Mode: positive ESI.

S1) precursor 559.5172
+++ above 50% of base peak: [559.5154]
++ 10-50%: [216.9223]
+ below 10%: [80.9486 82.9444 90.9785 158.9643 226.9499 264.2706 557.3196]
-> Reads as inorganic or metal-containing ion. Retention 10.7 min.

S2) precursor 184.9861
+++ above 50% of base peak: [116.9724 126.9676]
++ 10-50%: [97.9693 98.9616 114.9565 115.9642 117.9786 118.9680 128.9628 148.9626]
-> Reads as inorganic or metal-containing ion. Retention 12.2 min.

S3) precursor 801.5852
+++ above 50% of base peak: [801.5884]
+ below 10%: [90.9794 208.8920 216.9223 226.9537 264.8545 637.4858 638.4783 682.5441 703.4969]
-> Best ion formula, uncertain: C46H82NaO9+. This ion alone may not settle the call. Retention 10.4 min.

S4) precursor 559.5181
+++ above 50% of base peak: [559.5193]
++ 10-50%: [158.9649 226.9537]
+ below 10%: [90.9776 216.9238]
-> Composition C34H68N2NaO2+; not identified further. This ion alone may not settle the call. Retention 11.3 min.

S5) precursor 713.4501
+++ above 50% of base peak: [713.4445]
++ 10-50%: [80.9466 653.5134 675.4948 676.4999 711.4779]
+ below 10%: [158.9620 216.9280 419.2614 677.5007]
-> Best ion formula, uncertain: C37H62N4NaO8+. A better scan would help confirm this. Much of the strong signal is not assigned to this ion. Retention 10.8 min.

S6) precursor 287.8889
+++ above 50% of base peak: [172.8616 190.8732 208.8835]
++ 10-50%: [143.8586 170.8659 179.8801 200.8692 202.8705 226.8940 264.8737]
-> Reads as inorganic or metal-containing ion. Retention 12.4 min.

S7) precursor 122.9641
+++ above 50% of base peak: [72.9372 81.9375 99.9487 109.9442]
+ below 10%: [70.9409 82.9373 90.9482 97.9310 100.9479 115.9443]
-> Reads as inorganic or metal-containing ion. Retention 12.4 min.

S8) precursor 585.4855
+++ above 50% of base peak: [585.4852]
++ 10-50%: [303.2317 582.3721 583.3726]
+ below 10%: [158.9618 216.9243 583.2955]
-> Best ion formula, uncertain: C36H66NaO4+. A better scan would help confirm this. Retention 10.9 min.

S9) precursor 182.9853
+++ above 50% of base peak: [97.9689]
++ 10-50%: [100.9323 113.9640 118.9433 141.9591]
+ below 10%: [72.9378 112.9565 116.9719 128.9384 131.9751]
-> Reads as inorganic or metal-containing ion. Retention 12.4 min.

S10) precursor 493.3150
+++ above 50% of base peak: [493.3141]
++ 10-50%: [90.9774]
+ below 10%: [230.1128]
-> Best ion formula, uncertain: C26H46NaO7+. This ion alone may not settle the call. Retention 11.6 min.

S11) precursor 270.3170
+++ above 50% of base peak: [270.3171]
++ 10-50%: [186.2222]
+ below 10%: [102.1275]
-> Composition C18H40N+; not identified further. Class: Organonitrogen compounds. Retention 10.7 min.
Peak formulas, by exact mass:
- m/z 102.1275 C6H16N+
- m/z 186.2222 C12H28N+ (loss of C6H12)
- m/z 270.3171 C18H40N+ (precursor)

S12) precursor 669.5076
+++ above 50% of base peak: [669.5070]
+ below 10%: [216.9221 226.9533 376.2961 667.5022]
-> Reads as inorganic or metal-containing ion. Retention 10.6 min.

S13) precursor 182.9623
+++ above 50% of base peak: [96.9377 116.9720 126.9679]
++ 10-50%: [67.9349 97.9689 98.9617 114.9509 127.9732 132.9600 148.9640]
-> Reads as inorganic or metal-containing ion. Retention 12.2 min.

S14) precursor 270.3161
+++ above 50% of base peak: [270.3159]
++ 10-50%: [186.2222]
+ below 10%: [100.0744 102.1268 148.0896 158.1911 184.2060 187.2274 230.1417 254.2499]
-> Composition C18H40N+; not identified further. Class: Organonitrogen compounds. A better scan would help confirm this. Retention 12.1 min.
Peak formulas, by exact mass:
- m/z 158.1911 C10H24N+
- m/z 184.2060 C12H26N+ (loss of C6H14)
- m/z 186.2222 C12H28N+ (loss of C6H12)
- m/z 270.3159 C18H40N+ (precursor)

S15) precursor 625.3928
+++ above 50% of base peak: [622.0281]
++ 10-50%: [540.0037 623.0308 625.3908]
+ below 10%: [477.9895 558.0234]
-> Composition C32H58NaO10+; not identified further. This ion alone may not settle the call. Much of the strong signal is not assigned to this ion. Retention 12.1 min.

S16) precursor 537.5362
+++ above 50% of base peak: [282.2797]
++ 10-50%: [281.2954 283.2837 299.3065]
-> Tentatively N-[2-(hexadecanoylamino)ethyl]hexadecanamide, CCCCCCCCCCCCCCCC(=O)NCCNC(=O)CCCCCCCCCCCCCCC or a related isomer (C34H68N2O2, [M+H]+). Retention 11.3 min.
Structure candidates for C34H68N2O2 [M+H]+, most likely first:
- N-[2-(hexadecanoylamino)ethyl]hexadecanamide, CCCCCCCCCCCCCCCC(=O)NCCNC(=O)CCCCCCCCCCCCCCC 0.68
- none of these 0.32
Peak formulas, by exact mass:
- m/z 281.2954 C18H37N2+
- m/z 282.2797 C18H36NO+
- m/z 299.3065 C18H39N2O+

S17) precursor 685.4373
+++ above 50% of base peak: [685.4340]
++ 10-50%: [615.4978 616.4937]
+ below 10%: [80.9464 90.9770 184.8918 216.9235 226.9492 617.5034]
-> Composition C42H63NaO4P+; not identified further. This ion alone may not settle the call. Retention 11.1 min.

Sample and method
Organism: Homo sapiens
Acquired on: maXis
Preparation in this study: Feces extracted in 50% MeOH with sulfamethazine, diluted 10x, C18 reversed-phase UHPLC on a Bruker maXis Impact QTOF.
Method: C18 RP-UHPLC, Bruker maXis Impact
Treatment: no buffer
Clinical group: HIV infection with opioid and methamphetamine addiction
Material: feces
Extract: 50% methanol
Study: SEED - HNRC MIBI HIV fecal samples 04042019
Tags: CMI, SEED, HIV, fecal, Human
